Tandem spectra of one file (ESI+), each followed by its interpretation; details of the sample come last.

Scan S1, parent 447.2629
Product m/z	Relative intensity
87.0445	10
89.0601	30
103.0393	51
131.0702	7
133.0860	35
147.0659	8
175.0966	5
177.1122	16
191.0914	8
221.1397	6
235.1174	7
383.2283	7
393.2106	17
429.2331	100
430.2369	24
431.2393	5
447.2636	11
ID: By mass alone: 131.0702 C6H11O3+, 103.0393 C4H7O3+, 89.0601 C4H9O2+, 87.0445 C4H7O2+. Possible markers: 89.0601 (polyethylene glycol unit). RT = 2.6 min

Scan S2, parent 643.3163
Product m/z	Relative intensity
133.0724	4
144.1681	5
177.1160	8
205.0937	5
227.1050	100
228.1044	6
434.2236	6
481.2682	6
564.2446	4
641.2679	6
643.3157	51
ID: Likely formula C26H52O16 ([M+Na]+, ion C26H52NaO16+). A better scan would help confirm this. Confidence 0.73. RT = 2.6 min.
Chance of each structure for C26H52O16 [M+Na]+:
OCCOCCOCCOCCOCCOCCOCCOCCOCCOCCOC1OC(CO)C(O)C(O)C1O (in silico) 0.11
OCCOCCOCCOCCOCCOCCOCCOCCOCCOCCOCC1OC(O)C(O)C(O)C1O 0.03
not listed 0.86

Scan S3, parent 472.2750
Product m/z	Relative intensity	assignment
89.0607	31
127.0724	8
128.0764	8
136.0765	8
155.0717	10
185.0936	8
202.0754	7
219.1231	10	C10H19O5+
243.1216	10	C12H19O5+
245.1150	9
352.6966	8
454.1924	7
455.1791	10
455.2481	100	C20H39O11+
456.2466	25
469.2708	8
470.2570	14
472.2761	24	precursor
ID: Likely formula C20H38O11 ([M+NH4]+, ion C20H42NO11+). A better scan would help confirm this. Confidence 0.70. RT = 2.6 min

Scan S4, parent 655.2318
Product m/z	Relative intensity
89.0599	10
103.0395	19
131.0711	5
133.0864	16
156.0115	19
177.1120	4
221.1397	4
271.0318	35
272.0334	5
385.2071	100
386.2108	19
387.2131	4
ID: By mass alone: 103.0395 C4H7O3+, 89.0599 C4H9O2+. RT = 2.5 min

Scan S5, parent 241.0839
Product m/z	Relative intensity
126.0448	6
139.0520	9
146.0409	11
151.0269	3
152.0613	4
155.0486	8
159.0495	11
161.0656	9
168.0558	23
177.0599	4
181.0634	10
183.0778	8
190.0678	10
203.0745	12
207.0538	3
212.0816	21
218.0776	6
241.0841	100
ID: Losses from the precursor: C2H4O2 to 181.0634. RT = 2.7 min

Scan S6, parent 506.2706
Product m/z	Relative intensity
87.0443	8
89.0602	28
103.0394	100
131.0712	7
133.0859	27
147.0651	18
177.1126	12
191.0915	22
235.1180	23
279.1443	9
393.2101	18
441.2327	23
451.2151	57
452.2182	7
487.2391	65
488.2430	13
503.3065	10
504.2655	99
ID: By mass alone: 103.0394 C4H7O3+, 89.0602 C4H9O2+, 87.0443 C4H7O2+. Possible markers: 89.0602 (polyethylene glycol unit). RT = 2.8 min

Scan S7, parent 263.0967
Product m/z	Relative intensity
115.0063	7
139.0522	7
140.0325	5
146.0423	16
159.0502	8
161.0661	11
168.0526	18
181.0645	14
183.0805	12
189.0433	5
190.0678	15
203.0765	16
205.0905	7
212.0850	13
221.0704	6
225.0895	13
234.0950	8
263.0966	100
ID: Losses from the precursor: C2H4O2 to 203.0765. RT = 2.8 min

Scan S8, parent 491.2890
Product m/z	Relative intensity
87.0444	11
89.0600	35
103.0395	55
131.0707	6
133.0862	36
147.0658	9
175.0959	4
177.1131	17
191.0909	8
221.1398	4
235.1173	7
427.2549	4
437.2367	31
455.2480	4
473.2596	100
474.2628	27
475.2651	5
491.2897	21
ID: Tentative composition C28H44O5P+. The call may need more than this one scan. RT = 2.7 min

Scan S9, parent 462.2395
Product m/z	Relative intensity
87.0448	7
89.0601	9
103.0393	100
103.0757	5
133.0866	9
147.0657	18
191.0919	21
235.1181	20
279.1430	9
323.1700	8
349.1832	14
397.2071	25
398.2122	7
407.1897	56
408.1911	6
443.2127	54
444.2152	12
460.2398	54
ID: By mass alone: 103.0757 C5H11O2+, 103.0393 C4H7O3+, 89.0601 C4H9O2+, 87.0448 C4H7O2+. RT = 2.7 min

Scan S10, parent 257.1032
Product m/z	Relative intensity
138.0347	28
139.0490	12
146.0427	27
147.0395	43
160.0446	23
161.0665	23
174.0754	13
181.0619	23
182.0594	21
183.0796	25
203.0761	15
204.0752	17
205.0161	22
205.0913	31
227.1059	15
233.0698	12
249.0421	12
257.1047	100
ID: Unknown. RT = 2.7 min

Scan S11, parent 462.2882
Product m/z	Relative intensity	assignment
87.0443	7	C4H7O2+
89.0601	100	C4H9O2+
90.0636	9
133.0863	99
134.0893	15
177.1123	48	C8H17O4+
178.1156	11
221.1390	13	C10H21O5+
222.1421	5
265.1646	5
415.2543	4	C18H39O10+
459.2805	38
460.2834	35
ID: Likely formula C19H40O11 ([M+NH4]+, ion C19H44NO11+). A better scan would help confirm this. Confidence 0.71. RT = 2.7 min.
Chance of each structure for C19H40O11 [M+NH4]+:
OCCOCCOCCOCCOCCOCCOCCOCCOCCOCO 0.18
not listed 0.82

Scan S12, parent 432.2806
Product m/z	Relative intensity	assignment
89.0602	37	C4H9O2+ (piece *CCOCCO)
133.0863	36
177.1126	16	C8H17O4+ (piece *CCOCCOCCOCCO)
221.1387	6	C10H21O5+ (piece *CCOCCOCCOCCOCCO)
227.1042	6
415.2540	100	C18H39O10+
416.2576	18
432.2802	36	precursor
ID: [M+NH4]+ of C18H38O10, probably Nonaethylene glycol, OCCOCCOCCOCCOCCOCCOCCOCCOCCO. Confidence 0.87. RT = 2.6 min.
Chance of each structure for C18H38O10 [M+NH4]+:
Nonaethylene glycol, OCCOCCOCCOCCOCCOCCOCCOCCOCCO 0.87
not listed 0.13

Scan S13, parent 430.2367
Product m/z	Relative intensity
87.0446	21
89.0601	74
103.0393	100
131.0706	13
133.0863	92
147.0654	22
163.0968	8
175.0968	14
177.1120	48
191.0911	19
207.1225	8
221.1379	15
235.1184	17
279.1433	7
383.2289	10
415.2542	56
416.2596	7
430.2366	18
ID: By mass alone: 131.0706 C6H11O3+, 103.0393 C4H7O3+, 89.0601 C4H9O2+, 87.0446 C4H7O2+. Possible markers: 89.0601 (polyethylene glycol unit). RT = 2.7 min

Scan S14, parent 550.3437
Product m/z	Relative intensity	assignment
89.0591	24	C4H9O2+
103.0392	6	C4H7O3+
133.0855	46
134.0938	8
177.1099	18
230.0825	7
283.1747	11	C12H27O7+
373.1748	6
474.5362	5
481.2693	7
513.2007	7
533.3147	100	C23H49O13+
534.3199	24
534.3617	5
536.5230	5
547.3074	6
547.3436	6
550.3455	63	precursor
ID: Tentative composition C23H52NO13+. A better scan would help confirm this. Confidence 0.58. RT = 2.7 min.
Chance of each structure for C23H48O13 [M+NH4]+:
OCCOCCOCCOCC(COCCOCCO)(COCCOCCO)COCCOCCO 0.22
COC(O)COCCOCCOCCOCCOCCOCCOCCOCCOCCOCCO 0.03
not listed 0.75

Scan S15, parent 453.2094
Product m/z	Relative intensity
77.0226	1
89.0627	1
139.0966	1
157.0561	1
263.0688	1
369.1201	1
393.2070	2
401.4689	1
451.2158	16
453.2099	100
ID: Ion formula C18H38KO10+; adduct and structure open. Another ion of the same compound would help confirm this. RT = 2.6 min

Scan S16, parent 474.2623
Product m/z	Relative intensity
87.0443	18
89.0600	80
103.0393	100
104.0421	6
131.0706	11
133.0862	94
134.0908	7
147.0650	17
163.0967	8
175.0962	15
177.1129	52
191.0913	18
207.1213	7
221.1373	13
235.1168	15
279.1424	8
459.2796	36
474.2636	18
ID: By mass alone: 131.0706 C6H11O3+, 103.0393 C4H7O3+, 89.0600 C4H9O2+, 87.0443 C4H7O2+. Possible markers: 89.0600 (polyethylene glycol unit). RT = 2.8 min

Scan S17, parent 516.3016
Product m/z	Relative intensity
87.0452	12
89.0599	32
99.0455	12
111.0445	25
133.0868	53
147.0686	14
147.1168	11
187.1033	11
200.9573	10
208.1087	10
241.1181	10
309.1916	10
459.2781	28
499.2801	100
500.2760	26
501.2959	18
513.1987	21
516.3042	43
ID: Tentative composition C22H46NO12+. A better scan would help confirm this. RT = 2.7 min

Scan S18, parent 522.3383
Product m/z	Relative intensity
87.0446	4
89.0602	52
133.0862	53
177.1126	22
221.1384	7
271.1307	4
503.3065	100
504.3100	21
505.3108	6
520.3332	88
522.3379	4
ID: By mass alone: 89.0602 C4H9O2+. Possible markers: 89.0602 (polyethylene glycol unit). RT = 2.8 min

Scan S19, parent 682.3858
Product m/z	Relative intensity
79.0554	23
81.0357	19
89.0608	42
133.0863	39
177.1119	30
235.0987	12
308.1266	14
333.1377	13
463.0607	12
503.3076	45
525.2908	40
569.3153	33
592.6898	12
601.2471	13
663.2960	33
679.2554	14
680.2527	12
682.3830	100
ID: Ion formula C28H60NO17+; adduct and structure open. A better scan would help confirm this. RT = 2.7 min

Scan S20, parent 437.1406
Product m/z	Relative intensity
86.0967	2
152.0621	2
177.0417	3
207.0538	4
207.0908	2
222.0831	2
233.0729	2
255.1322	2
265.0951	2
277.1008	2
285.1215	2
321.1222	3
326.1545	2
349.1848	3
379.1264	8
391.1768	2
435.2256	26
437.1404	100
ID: By mass alone: 86.0967 C5H12N+. RT = 2.6 min

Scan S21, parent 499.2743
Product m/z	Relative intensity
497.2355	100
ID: Tentative composition C22H43O12+. A better scan would help confirm this. Much of the strong signal is not assigned to this ion. RT = 2.7 min

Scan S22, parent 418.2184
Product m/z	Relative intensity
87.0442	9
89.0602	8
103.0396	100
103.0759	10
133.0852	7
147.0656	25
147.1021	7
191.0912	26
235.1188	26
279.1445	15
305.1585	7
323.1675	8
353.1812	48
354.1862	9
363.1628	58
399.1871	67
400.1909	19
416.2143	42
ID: By mass alone: 147.1021 C7H15O3+, 103.0759 C5H11O2+, 103.0396 C4H7O3+, 89.0602 C4H9O2+, 87.0442 C4H7O2+. RT = 2.6 min

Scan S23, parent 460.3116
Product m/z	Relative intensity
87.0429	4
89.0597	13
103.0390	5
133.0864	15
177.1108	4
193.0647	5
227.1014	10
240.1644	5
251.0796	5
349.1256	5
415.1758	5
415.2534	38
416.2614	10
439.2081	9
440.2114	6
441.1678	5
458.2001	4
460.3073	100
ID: Losses from the precursor: C2H7N to 415.2534. By mass alone: 103.0390 C4H7O3+, 89.0597 C4H9O2+, 87.0429 C4H7O2+. Possible markers: 89.0597 (polyethylene glycol unit). RT = 2.6 min

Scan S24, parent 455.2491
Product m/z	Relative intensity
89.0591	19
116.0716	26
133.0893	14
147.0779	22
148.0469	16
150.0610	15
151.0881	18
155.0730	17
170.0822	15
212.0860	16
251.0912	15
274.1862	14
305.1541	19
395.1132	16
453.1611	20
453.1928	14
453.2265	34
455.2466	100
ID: Ion formula C20H39O11+; adduct and structure open. A better scan would help confirm this. Much of the strong signal is not assigned to this ion. RT = 2.6 min

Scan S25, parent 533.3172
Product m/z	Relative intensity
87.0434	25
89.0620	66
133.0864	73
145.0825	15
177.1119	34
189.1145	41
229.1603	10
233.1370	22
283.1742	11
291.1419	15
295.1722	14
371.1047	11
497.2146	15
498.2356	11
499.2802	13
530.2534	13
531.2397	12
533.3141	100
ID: Likely formula C23H48O13 ([M+H]+, ion C23H49O13+). RT = 2.7 min

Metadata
Sample origin: Homo sapiens
Acquired on: maXis impact HD
Material: stool (fecal swab)
Extract: 90% ethanol-water
Method: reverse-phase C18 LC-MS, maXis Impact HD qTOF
Dataset: American Gut Phase 1 - Metabolomics
